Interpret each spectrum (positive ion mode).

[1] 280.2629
280.2628:100[C18H34NO+ precursor] 263.2366:96[C18H31O+ loss of NH3] 245.2261:84[C18H29+ loss of H2O + NH3] 95.0851:25[C7H11+ loss of C11H23NO] 109.1009:24[C8H13+ loss of C10H21NO] 123.1166:17[C9H15+ loss of C9H19NO] 149.1323:13[C11H17+ loss of C7H17NO] 133.1009:13[C10H13+ loss of C8H21NO] 161.1323:13 135.1167:13[C10H15+ loss of C8H19NO] 165.1635:12[C12H21+ loss of C6H13NO] 147.1167:12[C11H15+ loss of C7H19NO] 163.1479:12[C12H19+ loss of C6H15NO] 114.0910:11[C6H12NO+ loss of C12H22] 97.1007:11[C7H13+ loss of C11H21NO] 179.1793:11[C13H23+ loss of C5H11NO] 137.1324:11[C10H17+ loss of C8H17NO] 121.1009:11[C9H13+ loss of C9H21NO] 128.1067:10[C7H14NO+ loss of C11H20] 175.1479:10 151.1479:9[C11H19+ loss of C7H15NO] 221.2260:8[C16H29+ loss of C2H5NO] 189.1635:8 142.1225:7[C8H16NO+ loss of C10H18] 119.0852:6[C9H11+ loss of C9H23NO] 107.0852:6[C8H11+ loss of C10H23NO] 100.0753:6[C5H10NO+ loss of C13H24] 156.1381:6[C9H18NO+ loss of C9H16] 184.1693:6[C11H22NO+ loss of C7H12] 111.1165:6[C8H15+ loss of C10H19NO] 170.1537:6[C10H20NO+ loss of C8H14] 137.0959:5[C9H13O+ loss of C9H21N] 219.2105:5[C16H27+ loss of C2H7NO] 198.1850:5[C12H24NO+ loss of C6H10] 151.1114:4[C10H15O+ loss of C8H19N] 139.1116:4[C9H15O+ loss of C9H19N]
Which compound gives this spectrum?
Tentatively the lipid FA 18:2 amide (C18H33NO, [M+H]+). Estimated probability 0.66. RT = 5.5 min

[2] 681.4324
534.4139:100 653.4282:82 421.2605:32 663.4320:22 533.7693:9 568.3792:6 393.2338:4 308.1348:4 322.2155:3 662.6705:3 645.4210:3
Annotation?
Candidate ion formulas, none certain: C31H68N2NaO8P2+ 0.37; C33H65N2O10S+ 0.08. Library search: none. RT = 5.5 min

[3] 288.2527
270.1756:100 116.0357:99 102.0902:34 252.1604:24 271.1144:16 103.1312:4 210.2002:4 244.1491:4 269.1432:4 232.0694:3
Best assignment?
Best ion formula, uncertain: C16H34NO3+. Some main peaks are unassigned, so the spectrum may be mixed. RT = 5.6 min

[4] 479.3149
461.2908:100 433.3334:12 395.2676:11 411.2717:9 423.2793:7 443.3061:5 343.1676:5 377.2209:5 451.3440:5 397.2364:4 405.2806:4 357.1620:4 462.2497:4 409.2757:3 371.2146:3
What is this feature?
Best ion formula, uncertain: C31H43O4+. This ion alone may not settle the call. Some main peaks are unassigned, so the spectrum may be mixed. RT = 5.6 min

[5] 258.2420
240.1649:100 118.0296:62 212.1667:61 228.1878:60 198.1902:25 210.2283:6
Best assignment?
Best ion formula, uncertain: C15H32NO2+. Some main peaks are unassigned, so the spectrum may be mixed. RT = 5.6 min

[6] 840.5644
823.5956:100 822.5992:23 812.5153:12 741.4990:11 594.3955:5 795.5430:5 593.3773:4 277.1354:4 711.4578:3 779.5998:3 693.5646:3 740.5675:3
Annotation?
Best ion formula, uncertain: C42H82NO15+. A better scan would help confirm this. Some main peaks are unassigned, so the spectrum may be mixed. RT = 5.6 min

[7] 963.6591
298.2119:100[C15H28N3O3+] 553.3702:80 440.2858:79 369.2487:77 411.2956:65 482.3329:64 327.2019:51 508.3488:49 437.3113:47 624.4062:47 256.1652:45[C12H22N3O3+] 666.4542:44 737.4902:43 479.3584:37 621.4327:35 525.3748:35 366.2743:35[C20H36N3O3+] 595.4166:35 550.3952:34 227.1751:33[C12H23N2O2+] 511.3229:31 395.2642:31 412.2910:30 524.3802:29 383.3009:27[C20H39N4O3+] 185.1281:26[C9H17N2O2+] 454.3380:25 253.1906:24[C14H25N2O2+] 340.2589:24[C18H34N3O3+] 779.5376:21 324.2275:20[C17H30N3O3+] 341.2541:18[C17H33N4O3+] 638.4587:18 692.4694:18 579.3853:17 850.5749:15
Which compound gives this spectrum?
C48H87N10O10+; most likely C24H43N5O5 as [2M+H]+. No structure assigned. Likely class: Carboxylic acids and derivatives. This ion alone may not settle the call. Estimated probability 0.81. RT = 5.6 min

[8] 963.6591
850.6433:100[C44H84N9O7+ loss of C4H3NO3] 945.7115:46 935.7238:29 779.6144:26 892.7002:25 737.5524:23 918.6602:21[C47H86N10O8+•] 821.6295:16 666.5174:14 805.5707:9 708.5895:8 624.4828:6 553.5387:6 750.6353:4 847.6867:4 595.4830:3 637.5575:3
What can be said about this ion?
C48H87N10O10+; most likely C24H43N5O5 as [2M+H]+. No structure assigned. This ion alone may not settle the call. Estimated probability 0.78. RT = 5.6 min

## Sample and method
Source given for the study: soil microbial community
Acquired on: LTQ Orbitrap Velos Pro
This injection: time: 20 min after wet-up; method: LC-MS/MS positive mode, reversed-phase lipidomics; material: arid grassland soil; treatment: rewetting with water to 19% gravimetric water
Dataset: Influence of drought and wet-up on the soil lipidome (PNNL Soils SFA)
Keywords: soil lipidomics, drought, wet-up
